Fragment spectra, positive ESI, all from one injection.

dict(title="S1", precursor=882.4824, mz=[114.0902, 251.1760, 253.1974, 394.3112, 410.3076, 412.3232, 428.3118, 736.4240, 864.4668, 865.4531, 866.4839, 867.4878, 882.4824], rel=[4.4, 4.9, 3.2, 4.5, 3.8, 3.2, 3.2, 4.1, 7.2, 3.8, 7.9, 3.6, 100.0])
Best ion formula, uncertain: C45H72NO16+. (p = 0.56). Elutes at 3.1 min.
Annotated peaks: 114.0902 C6H12NO+; 394.3112 C27H40NO+; 412.3232 C27H42NO2+; 736.4240 C39H62NO12+; 864.4668 C45H70NO15+ (H2O lost); 865.4531 C45H69O16+ (NH3 lost); 882.4824 C45H72NO16+ precursor

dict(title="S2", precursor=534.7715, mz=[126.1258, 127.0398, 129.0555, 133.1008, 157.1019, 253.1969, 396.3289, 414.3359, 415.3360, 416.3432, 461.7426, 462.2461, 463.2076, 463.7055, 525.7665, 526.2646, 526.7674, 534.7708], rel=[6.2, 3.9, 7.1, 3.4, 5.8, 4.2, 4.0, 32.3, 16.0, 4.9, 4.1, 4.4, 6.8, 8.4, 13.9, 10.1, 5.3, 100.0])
By mass alone: 157.1019 C12H13+, 133.1008 C10H13+. Elutes at 3.3 min.

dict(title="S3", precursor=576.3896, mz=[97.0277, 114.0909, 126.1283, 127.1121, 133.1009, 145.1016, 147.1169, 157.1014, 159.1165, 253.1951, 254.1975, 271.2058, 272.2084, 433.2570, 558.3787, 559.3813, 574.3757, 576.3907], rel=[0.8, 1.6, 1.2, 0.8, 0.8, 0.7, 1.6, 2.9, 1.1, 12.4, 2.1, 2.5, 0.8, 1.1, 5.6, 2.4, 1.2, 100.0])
[M+H]+ of C33H53NO7; a weak lead is 3beta-{O-glucopyranosyloxy}-22alphaN-spirosol-5-ene, CC1CCC2(NC1)OC1CC3C4CC=C5CC(OC6OC(CO)C(O)C(O)C6O)CCC5(C)C4CCC3(C)C1C2C or something close to it. (p = 0.50). Elutes at 3.4 min.
Ranked candidates for C33H53NO7 [M+H]+: 3beta-{O-glucopyranosyloxy}-22alphaN-spirosol-5-ene, CC1CCC2(NC1)OC1CC3C4CC=C5CC(OC6OC(CO)C(O)C(O)C6O)CCC5(C)C4CCC3(C)C1C2C 50%; not listed 50%
Annotated peaks: 97.0277 C5H5O2+; 114.0909 C6H12NO+; 126.1283 C8H16N+; 127.1121 C8H15O+; 133.1009 C10H13+; 145.1016 C11H13+; 147.1169 C11H15+; 157.1014 C12H13+; 159.1165 C12H15+; 253.1951 C19H25+; 271.2058 C19H27O+; 433.2570 C25H37O6+; 558.3787 C33H52NO6+ (H2O lost); 576.3907 C33H54NO7+ precursor

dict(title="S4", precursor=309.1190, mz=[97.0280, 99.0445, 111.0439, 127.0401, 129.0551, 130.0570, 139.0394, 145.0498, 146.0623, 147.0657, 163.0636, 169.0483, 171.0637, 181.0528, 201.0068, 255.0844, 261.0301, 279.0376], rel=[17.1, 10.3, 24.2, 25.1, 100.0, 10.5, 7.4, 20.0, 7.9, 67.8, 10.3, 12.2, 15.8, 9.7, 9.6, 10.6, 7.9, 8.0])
Best ion formula, uncertain: C12H21O9+. (p = 0.71). Elutes at 3.4 min.
Ranked candidates for C12H22O10 [M+H-H2O]+: Neohesperidose, CC1OC(OC2C(O)OC(CO)C(O)C2O)C(O)C(O)C1O 20%; not listed 80%
Annotated peaks: 97.0280 C5H5O2+; 99.0445 C5H7O2+; 111.0439 C6H7O2+; 127.0401 C6H7O3+; 129.0551 C6H9O3+; 139.0394 C7H7O3+; 145.0498 C6H9O4+; 147.0657 C6H11O4+; 169.0483 C8H9O4+; 171.0637 C8H11O4+; 255.0844 C12H15O6+ (3 H2O lost)

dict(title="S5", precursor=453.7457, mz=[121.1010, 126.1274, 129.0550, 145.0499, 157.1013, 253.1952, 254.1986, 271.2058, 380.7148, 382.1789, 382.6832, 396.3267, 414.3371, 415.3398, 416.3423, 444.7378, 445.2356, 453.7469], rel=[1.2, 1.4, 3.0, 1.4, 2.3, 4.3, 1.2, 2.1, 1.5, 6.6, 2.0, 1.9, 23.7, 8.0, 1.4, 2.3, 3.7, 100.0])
By mass alone: 157.1013 C12H13+, 126.1274 C8H16N+. Elutes at 3.4 min.

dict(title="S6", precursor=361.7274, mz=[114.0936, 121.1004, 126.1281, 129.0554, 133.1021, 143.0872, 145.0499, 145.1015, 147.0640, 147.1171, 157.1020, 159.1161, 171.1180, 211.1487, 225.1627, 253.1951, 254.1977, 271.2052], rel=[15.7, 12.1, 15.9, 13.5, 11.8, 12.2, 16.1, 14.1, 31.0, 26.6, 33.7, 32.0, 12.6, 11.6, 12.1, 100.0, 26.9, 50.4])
By mass alone: 157.1020 C12H13+, 147.1171 C11H15+, 145.1015 C11H13+, 133.1021 C10H13+, 126.1281 C8H16N+. Elutes at 3.4 min.

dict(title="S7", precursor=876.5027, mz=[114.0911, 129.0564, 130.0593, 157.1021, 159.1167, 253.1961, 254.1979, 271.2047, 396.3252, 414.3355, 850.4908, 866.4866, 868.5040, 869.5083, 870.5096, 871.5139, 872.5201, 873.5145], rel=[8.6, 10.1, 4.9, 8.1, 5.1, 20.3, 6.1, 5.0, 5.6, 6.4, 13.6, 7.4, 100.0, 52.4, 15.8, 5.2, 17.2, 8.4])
By mass alone: 159.1167 C12H15+, 157.1021 C12H13+. Elutes at 3.4 min.

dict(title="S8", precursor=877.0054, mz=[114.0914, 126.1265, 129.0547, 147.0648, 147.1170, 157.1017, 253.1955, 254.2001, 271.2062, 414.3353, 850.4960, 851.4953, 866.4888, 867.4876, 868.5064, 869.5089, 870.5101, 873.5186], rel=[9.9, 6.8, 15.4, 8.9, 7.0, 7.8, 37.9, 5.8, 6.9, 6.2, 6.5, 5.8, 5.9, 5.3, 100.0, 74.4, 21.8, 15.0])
By mass alone: 157.1017 C12H13+, 147.1170 C11H15+, 126.1265 C8H16N+. Elutes at 3.5 min.

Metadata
Source: Solanum umbelliferum
Instrument: maXis
Material: leaf
Method: maXis QTOF, C18, positive mode
Project: 3D Nightshade MaXis
Accession: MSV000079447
